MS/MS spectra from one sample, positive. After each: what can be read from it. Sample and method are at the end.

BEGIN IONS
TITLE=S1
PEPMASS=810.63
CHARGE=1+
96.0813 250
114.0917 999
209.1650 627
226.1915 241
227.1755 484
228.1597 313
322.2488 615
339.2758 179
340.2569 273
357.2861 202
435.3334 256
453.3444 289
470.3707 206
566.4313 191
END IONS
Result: Fragments with one fitting formula: 114.0917 C6H12NO+, 96.0813 C6H10N+. It comes off at 1.9 min.

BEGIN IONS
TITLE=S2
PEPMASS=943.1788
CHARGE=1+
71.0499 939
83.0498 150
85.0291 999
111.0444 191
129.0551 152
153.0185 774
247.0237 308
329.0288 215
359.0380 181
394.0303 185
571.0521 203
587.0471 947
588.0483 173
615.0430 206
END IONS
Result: Fragments with one fitting formula: 129.0551 C6H9O3+, 111.0444 C6H7O2+, 85.0291 C4H5O2+, 83.0498 C5H7O+, 71.0499 C4H7O+. It comes off at 1.9 min.

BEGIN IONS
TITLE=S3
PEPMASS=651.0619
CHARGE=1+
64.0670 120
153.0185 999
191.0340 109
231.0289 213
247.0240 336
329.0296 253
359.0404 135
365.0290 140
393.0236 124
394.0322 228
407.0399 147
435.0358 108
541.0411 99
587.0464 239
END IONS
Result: Unknown. It comes off at 1.9 min.

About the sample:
Organism or sample type: Euphorbiaceae
Mass spectrometer: Q-Exactive Plus
Preparation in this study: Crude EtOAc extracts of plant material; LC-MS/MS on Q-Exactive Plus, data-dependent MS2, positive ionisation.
Setting: New Caledonia
Extract: ethyl acetate
Material: plant crude extract
Method: Q-Exactive Plus, ddMS2, positive mode
Data set: New Caledonian Euphorbiaceae part2
Repository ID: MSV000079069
